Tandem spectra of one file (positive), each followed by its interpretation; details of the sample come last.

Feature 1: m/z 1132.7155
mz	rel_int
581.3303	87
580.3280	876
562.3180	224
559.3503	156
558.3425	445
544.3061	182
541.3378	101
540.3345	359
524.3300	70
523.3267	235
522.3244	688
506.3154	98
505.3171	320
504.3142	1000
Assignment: The ion is C58H106N3O14S2+. This ion alone may not settle the call. Much of the strong signal is not assigned to this ion. RT 290 s.

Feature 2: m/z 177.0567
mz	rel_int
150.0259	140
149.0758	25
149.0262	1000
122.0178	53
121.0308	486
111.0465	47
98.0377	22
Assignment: Losses from the precursor: C2H4 to 149.0262. Candidate ion formulas, none certain: C7H13O3S+ (score 0.53, explains 68%). If C7H13O3S+: main product ions: 149.0262 C5H9O3S+, 121.0308 C4H9O2S+. RT 293 s.

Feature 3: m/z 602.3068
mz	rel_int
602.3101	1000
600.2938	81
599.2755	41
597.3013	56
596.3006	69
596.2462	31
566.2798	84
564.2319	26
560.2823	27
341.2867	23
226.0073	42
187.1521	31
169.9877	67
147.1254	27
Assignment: Fragments with one fitting formula: 147.1254 C5H15N4O+. RT 297 s.

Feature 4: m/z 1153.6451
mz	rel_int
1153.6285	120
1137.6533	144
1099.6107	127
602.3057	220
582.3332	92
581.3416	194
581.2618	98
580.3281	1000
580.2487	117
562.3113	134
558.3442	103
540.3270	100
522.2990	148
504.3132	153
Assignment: Losses from the precursor: 3 H2O to 1099.6107. Ion formula probably C58H102KN2O14S2+. This ion alone may not settle the call. Much of the strong signal is not assigned to this ion. RT 298 s.

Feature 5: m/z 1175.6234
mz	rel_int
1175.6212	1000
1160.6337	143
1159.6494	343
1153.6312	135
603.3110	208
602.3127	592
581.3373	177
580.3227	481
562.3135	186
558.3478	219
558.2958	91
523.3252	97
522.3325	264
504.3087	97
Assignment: Ion formula probably C58H101KN2NaO14S2+. This ion alone may not settle the call. Much of the strong signal is not assigned to this ion. RT 298 s.

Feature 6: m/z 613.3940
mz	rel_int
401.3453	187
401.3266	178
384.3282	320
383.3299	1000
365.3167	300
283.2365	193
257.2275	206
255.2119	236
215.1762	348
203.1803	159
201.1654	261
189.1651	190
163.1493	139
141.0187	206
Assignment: Peaks explained: 383.3299 C27H43O+, 201.1654 C15H21+. Likely formula C33H56O10 ([M+H]+, ion C33H57O10+). Likely class: Steroids and steroid derivatives. Confidence 0.83. RT 302 s.

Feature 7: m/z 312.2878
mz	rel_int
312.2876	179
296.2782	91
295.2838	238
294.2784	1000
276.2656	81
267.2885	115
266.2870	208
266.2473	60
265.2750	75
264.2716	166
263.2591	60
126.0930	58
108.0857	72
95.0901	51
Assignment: Losses from the precursor: H2O to 294.2784. The ion is C19H38NO2+. A better scan would help confirm this. Confidence 0.98. RT 315 s.

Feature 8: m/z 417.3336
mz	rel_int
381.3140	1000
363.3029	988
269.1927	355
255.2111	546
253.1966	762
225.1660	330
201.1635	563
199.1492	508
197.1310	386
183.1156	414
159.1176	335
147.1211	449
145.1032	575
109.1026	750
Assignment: Losses from the precursor: 2 H2O to 381.3140, 3 H2O to 363.3029. The ion is C27H45O3+. A better scan would help confirm this. RT 319 s.

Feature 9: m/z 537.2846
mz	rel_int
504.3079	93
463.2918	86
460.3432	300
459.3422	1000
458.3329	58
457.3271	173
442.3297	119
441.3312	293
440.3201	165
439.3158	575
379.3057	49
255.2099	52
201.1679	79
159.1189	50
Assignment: Losses from the precursor: SO3 to 457.3271. Likely formula C27H46O7S ([M+Na]+, ion C27H46NaO7S+). Much of the strong signal is not assigned to this ion. RT 319 s.

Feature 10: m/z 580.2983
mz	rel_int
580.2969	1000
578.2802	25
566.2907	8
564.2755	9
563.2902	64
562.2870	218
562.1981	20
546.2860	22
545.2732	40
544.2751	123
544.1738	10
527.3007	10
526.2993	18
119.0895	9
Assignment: Losses from the precursor: H2O to 562.2870, 2 H2O to 544.2751. RT 324 s.

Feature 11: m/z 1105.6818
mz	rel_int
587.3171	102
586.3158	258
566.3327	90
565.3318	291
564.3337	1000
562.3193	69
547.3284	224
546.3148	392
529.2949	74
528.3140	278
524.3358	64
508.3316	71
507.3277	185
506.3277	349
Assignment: Ion formula probably C58H102N2NaO12S2+. Much of the strong signal is not assigned to this ion. RT 326 s.

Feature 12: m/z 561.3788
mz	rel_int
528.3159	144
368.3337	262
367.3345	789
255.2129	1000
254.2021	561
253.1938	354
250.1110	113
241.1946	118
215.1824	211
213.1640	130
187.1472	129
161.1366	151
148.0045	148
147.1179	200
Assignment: Ion formula probably C33H53O7+. A better scan would help confirm this. Confidence 0.74. RT 338 s.
Chance of each structure for C33H52O7 [M+H]+: Vitamin D3 glucosiduronate, C=C1CCC(OC2OC(C(=O)O)C(O)C(O)C2O)CC1=CC=C1CCCC2(C)C1CCC2C(C)CCCC(C)C 22%; none of these 78%

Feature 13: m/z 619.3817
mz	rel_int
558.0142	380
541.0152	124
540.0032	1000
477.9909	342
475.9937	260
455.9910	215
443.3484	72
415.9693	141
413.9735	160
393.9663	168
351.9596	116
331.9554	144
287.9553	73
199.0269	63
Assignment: The ion is C35H55O9+. A better scan would help confirm this. Much of the strong signal is not assigned to this ion. RT 341 s.

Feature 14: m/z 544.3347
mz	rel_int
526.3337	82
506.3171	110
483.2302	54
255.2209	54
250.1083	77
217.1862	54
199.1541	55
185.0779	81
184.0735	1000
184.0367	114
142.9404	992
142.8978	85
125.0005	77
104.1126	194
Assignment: Peaks explained: 184.0735 C5H15NO4P+, 184.0367 C4H11NO5P+, 125.0005 C2H6O4P+. Likely formula C28H50NO7P ([M+H]+, ion C28H51NO7P+). RT 352 s.

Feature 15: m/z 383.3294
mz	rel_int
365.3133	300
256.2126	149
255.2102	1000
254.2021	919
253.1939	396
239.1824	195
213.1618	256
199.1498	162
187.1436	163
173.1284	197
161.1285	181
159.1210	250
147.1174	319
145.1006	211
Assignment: The ion is C27H43O+. A better scan would help confirm this. Confidence 0.97. RT 353 s.
Chance of each structure for C27H42O [M+H]+: 7-dehydrodesmosterol, CC(C)=CCCC(C)C1CCC2C3=CC=C4CC(O)CCC4(C)C3CCC21C 10%; C=C(C)CC=CC(C)C1CCC2C3CC=C4CC(O)CCC4(C)C3CCC12C 6%; Cholesta-5,20,24-trien-3-ol, (3.beta.)-, C=C(CCC=C(C)C)C1CCC2C3CC=C4CC(O)CCC4(C)C3CCC12C 4%; none of these 80%

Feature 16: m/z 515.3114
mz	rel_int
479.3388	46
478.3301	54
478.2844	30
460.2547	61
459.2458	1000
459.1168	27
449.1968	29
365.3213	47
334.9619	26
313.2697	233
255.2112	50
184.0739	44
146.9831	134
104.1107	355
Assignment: Ion formula probably C29H48KO5+. This ion alone may not settle the call. Confidence 0.82. RT 354 s.

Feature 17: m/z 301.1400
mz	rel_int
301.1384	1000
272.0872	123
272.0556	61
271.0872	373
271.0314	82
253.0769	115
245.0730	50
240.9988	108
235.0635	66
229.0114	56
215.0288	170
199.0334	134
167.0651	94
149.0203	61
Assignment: Ion formula probably C16H22NaO4+. RT 379 s.

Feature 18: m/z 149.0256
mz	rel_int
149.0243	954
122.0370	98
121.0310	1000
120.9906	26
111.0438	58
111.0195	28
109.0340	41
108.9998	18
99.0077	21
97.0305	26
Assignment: Losses from the precursor: CO to 121.0310. Candidate ion formulas, none certain: C5H9O3S+ (score 0.25, explains 45%). RT 379 s.

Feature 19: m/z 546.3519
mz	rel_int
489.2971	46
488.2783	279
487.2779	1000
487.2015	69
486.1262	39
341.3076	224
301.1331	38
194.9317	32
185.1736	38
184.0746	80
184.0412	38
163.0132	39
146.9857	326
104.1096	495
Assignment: Losses from the precursor: C3H9N to 487.2779. Tentatively the lipid LPC 18:0 (C26H54NO7P, [M+Na]+). Confidence 0.53. RT 384 s.

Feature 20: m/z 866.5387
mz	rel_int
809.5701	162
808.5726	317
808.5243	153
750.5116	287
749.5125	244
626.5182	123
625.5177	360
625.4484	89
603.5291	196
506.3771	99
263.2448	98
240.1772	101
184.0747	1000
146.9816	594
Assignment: Ion formula probably C41H82NNaO14P+. This ion alone may not settle the call. Confidence 0.71. RT 418 s.

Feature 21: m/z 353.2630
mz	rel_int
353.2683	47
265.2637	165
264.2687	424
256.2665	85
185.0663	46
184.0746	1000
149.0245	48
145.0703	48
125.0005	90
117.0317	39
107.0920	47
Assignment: Candidate ion formulas, none certain: C20H37N2OS+ (score 0.12, explains 61%). RT 425 s.

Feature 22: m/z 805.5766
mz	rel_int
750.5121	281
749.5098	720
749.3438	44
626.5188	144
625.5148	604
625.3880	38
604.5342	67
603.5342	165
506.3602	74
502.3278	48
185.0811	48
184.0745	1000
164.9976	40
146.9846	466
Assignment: Losses from the precursor: C4H8 to 749.5098, C6H12O6 to 625.5148. RT 427 s.

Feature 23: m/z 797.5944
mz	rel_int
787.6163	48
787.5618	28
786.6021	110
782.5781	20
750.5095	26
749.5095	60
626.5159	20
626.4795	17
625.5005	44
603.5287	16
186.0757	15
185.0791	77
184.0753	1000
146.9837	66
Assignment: Ion formula probably C45H83NO8P+. RT 456 s.

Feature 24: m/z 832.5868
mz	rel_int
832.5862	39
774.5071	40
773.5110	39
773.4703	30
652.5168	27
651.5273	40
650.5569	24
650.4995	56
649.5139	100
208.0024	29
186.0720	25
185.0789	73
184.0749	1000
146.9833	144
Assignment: Peaks explained: 184.0749 C12H10NO+, 146.9833 C4H4O4P+. Likely formula C48H82NO8P ([M+H]+, ion C48H83NO8P+). Likely class: Glycerophospholipids. Confidence 0.70. RT 461 s.

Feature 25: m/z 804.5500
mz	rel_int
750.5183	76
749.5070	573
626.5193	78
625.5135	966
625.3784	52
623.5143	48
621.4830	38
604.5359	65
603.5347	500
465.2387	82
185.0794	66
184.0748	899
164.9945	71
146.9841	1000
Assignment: Assigned ions: 625.3784 C32H59NaO8P+, 146.9841 C4H4O4P+. Ion formula probably C44H80NNaO8P+. Likely class: Glycerophospholipids. Confidence 0.68. RT 479 s.

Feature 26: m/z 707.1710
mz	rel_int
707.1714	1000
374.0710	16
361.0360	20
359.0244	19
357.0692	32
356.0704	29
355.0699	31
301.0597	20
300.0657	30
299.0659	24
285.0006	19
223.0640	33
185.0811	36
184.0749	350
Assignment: Likely siloxane background ion. A better scan would help confirm this. Confidence 0.93. RT 511 s.

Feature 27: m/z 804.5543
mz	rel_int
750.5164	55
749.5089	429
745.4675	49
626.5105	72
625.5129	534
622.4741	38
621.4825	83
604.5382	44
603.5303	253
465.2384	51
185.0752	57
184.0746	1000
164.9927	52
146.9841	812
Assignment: Likely formula C46H78NO8P ([M+H]+, ion C46H79NO8P+). A better scan would help confirm this. Confidence 0.71. RT 515 s.

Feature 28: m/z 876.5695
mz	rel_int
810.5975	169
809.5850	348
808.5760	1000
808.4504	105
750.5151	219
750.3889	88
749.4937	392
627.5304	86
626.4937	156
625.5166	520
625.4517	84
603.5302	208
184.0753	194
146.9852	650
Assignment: Ion formula probably C47H84NNaO10P+. This ion alone may not settle the call. Confidence 0.71. RT 516 s.

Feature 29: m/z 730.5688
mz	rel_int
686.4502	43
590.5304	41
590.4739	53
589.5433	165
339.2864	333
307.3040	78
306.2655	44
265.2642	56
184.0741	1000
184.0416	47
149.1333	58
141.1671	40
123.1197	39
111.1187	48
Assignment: Ion formula probably C41H81NO7P+. Confidence 0.73. RT 523 s.

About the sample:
Source given for the study: animalia
Instrument: maXis
Preparation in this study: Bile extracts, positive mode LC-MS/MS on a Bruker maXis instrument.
Material: bile
Method: positive mode LC-MS/MS, maXis
Data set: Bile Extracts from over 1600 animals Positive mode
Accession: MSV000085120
